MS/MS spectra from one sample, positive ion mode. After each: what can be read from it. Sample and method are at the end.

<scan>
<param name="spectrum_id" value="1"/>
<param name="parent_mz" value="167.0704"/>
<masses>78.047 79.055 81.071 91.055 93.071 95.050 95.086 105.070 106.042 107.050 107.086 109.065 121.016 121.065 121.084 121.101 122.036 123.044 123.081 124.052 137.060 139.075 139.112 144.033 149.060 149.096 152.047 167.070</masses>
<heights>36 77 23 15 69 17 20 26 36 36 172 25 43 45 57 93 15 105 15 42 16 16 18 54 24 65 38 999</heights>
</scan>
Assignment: Best ion formula, uncertain: C9H11O3+. This spectrum alone may not be enough to confirm it. Collision energy 27.5.
Peak formulas, by exact mass: 167.070 = C9H11O3+ (precursor) | 152.047 = C8H8O3+• | 149.060 = C9H9O2+ (loss of H2O) | 139.075 = C8H11O2+ (loss of CO) | 137.060 = C8H9O2+ (loss of CH2O) | 124.052 = C7H8O2+• | 123.081 = C8H11O+ (loss of CO2) | 123.044 = C7H7O2+ (loss of C2H4O) | 121.065 = C8H9O+ (loss of CH2O2) | 109.065 = C7H9O+ (loss of C2H2O2) | 107.050 = C7H7O+ (loss of C2H4O2) | 106.042 = C7H6O+• | 105.070 = C8H9+ (loss of CH2O3) | 95.086 = C7H11+ (loss of C2O3) | 95.050 = C6H7O+ (loss of C3H4O2) | 93.071 = C7H9+ (loss of C2H2O3) | 91.055 = C7H7+ (loss of C2H4O3) | 81.071 = C6H9+ (loss of C3H2O3) | 79.055 = C6H7+ (loss of C3H4O3) | 78.047 = C6H6+•

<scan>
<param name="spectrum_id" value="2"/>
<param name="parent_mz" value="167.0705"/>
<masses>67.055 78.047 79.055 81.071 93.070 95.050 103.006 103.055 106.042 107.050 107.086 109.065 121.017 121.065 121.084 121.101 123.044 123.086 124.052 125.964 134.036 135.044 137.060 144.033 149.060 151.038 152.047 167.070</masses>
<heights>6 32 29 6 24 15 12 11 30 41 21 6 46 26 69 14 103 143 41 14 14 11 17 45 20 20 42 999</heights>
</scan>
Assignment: Best ion formula, uncertain: C9H11O3+. This spectrum alone may not be enough to confirm it. Collision energy 27.5.
Peak formulas, by exact mass: 167.070 = C9H11O3+ (precursor) | 152.047 = C8H8O3+• | 151.038 = C8H7O3+ (loss of CH4) | 149.060 = C9H9O2+ (loss of H2O) | 137.060 = C8H9O2+ (loss of CH2O) | 135.044 = C8H7O2+ (loss of CH4O) | 124.052 = C7H8O2+• | 123.044 = C7H7O2+ (loss of C2H4O) | 121.065 = C8H9O+ (loss of CH2O2) | 109.065 = C7H9O+ (loss of C2H2O2) | 107.050 = C7H7O+ (loss of C2H4O2) | 106.042 = C7H6O+• | 103.055 = C8H7+ (loss of CH2O2 + H2O) | 95.050 = C6H7O+ (loss of C3H4O2) | 93.070 = C7H9+ (loss of C2H2O3) | 81.071 = C6H9+ (loss of C3H2O3) | 79.055 = C6H7+ (loss of C3H4O3) | 78.047 = C6H6+• | 67.055 = C5H7+ (loss of C4H4O3)

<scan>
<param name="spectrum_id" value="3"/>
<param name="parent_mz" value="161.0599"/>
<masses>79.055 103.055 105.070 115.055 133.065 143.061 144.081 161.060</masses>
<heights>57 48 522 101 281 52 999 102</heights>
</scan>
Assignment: Ion formula C10H9O2+; adduct and structure open. Collision energy 27.5.

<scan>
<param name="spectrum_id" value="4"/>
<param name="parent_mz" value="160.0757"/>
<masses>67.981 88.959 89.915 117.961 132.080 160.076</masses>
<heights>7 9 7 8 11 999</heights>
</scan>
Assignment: Likely formula C10H9NO ([M+H]+, ion C10H10NO+). Collision energy 27.5.

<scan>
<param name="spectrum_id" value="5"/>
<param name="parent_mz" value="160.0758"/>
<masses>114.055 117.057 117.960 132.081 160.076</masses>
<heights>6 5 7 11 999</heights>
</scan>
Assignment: Likely formula C10H9NO ([M+H]+, ion C10H10NO+). Collision energy 27.5.
Ranked candidates: Echinopsine, Cn1ccc(=O)c2ccccc21 as [M+H]+ 15% | 6-ethenyl-1,3-dihydroindol-2-one, C=Cc1ccc2c(c1)NC(=O)C2 as [M+H]+ 4% | Echinopsine, C[n+]1ccc(O)c2ccccc21 as [M]+ 3% | 1-Methyl-1H-indole-3-carbaldehyde, Cn1cc(C=O)c2ccccc21 as [M+H]+ 3% | something else 75%
Peak formulas, by exact mass: 160.076 = C10H10NO+ (precursor) | 132.081 = C9H10N+ (loss of CO) | 117.057 = C8H7N+•

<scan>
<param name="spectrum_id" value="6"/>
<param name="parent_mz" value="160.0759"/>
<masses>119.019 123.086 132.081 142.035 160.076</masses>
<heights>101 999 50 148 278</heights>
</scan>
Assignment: Best ion formula, uncertain: C10H10NO+. Much of the strong signal is not assigned to this ion. Collision energy 27.5.

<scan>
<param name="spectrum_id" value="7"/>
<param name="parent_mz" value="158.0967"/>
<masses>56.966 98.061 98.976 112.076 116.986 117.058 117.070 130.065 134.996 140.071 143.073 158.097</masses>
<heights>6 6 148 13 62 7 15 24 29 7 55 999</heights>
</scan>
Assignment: Best ion formula, uncertain: C11H12N+. This spectrum alone may not be enough to confirm it. Collision energy 27.5.

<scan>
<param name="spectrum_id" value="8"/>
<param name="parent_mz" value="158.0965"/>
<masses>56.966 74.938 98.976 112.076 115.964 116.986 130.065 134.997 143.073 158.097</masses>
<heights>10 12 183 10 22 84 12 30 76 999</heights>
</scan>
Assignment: Best ion formula, uncertain: C11H12N+. This spectrum alone may not be enough to confirm it. Collision energy 27.5.

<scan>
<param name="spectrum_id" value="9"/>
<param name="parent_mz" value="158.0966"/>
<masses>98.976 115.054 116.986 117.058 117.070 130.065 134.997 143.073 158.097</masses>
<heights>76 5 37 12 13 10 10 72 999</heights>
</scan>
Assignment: Best ion formula, uncertain: C11H12N+. This spectrum alone may not be enough to confirm it. Collision energy 27.5.

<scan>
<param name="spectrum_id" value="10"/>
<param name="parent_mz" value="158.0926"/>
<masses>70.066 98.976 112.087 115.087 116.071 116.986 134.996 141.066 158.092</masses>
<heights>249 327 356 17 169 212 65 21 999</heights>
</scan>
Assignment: Likely formula C6H11N3O2 ([M+H]+, ion C6H12N3O2+). Likely class: Carboxylic acids and derivatives. Collision energy 27.5.
Ranked candidates for C6H11N3O2 [M+H]+: NC1=NCCCC(C(=O)O)N1 18% | something else 82%
Peak formulas, by exact mass: 158.092 = C6H12N3O2+ (precursor) | 141.066 = C6H9N2O2+ (loss of NH3) | 116.071 = C5H10NO2+ (loss of CH2N2) | 115.087 = C5H11N2O+ (loss of HNCO) | 112.087 = C5H10N3+ (loss of CH2O2) | 70.066 = C4H8N+ (loss of C2H4N2O2)

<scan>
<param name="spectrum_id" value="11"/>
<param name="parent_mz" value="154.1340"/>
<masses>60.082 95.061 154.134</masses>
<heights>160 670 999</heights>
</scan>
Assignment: [M]+ of C8H16N3; best candidate, uncertain: 2-(1H-imidazol-5-yl)ethyl-trimethylazanium, C[N+](C)(C)CCc1cnc[nH]1. Collision energy 27.5.
Ranked candidates for C8H16N3 [M]+: 2-(1H-imidazol-5-yl)ethyl-trimethylazanium, C[N+](C)(C)CCc1cnc[nH]1 64% | something else 36%
Peak formulas, by exact mass: 154.134 = C8H16N3+ (precursor) | 95.061 = C5H7N2+ (loss of C3H9N) | 60.082 = C3H10N+ (loss of C5H6N2)

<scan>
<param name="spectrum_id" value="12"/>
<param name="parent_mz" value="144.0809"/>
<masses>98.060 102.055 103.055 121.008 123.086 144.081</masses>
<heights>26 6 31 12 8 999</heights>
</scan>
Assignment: Ion formula C10H10N+; adduct and structure open. Collision energy 27.5.

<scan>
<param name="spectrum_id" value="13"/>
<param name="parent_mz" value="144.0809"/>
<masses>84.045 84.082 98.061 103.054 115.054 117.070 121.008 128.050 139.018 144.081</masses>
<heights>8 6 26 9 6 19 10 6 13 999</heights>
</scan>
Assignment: Ion formula C10H10N+; adduct and structure open. Collision energy 27.5.

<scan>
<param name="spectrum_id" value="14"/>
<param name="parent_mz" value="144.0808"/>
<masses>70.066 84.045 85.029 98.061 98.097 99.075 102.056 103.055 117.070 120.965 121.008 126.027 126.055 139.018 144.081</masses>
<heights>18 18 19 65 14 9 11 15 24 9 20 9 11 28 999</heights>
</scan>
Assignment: Best ion formula, uncertain: C10H10N+. This spectrum alone may not be enough to confirm it. Collision energy 27.5.

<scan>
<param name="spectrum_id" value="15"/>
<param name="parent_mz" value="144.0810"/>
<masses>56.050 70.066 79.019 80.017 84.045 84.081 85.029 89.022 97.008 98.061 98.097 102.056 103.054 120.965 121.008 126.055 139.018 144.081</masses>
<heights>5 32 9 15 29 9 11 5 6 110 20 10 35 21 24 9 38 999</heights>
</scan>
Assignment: Fragments with one fitting formula: 103.054 C8H7+. Collision energy 27.5.

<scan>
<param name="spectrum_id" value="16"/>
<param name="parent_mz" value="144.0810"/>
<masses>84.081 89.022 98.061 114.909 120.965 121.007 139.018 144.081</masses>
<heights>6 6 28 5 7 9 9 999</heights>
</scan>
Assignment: No confident match or formula. Collision energy 27.5.

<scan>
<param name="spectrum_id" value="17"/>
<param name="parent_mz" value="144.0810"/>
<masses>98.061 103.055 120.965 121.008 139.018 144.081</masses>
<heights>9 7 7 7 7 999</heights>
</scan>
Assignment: Best ion formula, uncertain: C10H10N+. Collision energy 27.5.

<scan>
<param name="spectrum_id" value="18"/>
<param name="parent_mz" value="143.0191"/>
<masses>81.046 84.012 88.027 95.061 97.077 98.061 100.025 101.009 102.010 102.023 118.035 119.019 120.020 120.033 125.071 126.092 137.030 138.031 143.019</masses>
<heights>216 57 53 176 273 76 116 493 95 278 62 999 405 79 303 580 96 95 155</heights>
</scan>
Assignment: Mass differences fit C2H2O to 101.009. Collision energy 27.5.

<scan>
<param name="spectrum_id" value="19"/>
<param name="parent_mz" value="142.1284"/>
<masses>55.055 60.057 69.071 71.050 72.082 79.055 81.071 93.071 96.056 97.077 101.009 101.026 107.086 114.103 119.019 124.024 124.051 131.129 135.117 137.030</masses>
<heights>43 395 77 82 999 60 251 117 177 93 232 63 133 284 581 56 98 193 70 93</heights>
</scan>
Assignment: Unassigned. Collision energy 27.5.

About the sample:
Organism listed for the study: Selaginella moellendorffii
Instrument: Q Exactive
Data set: Reference metabolome of Selaginella moellendorffii, several tissues, redundant spectra removed
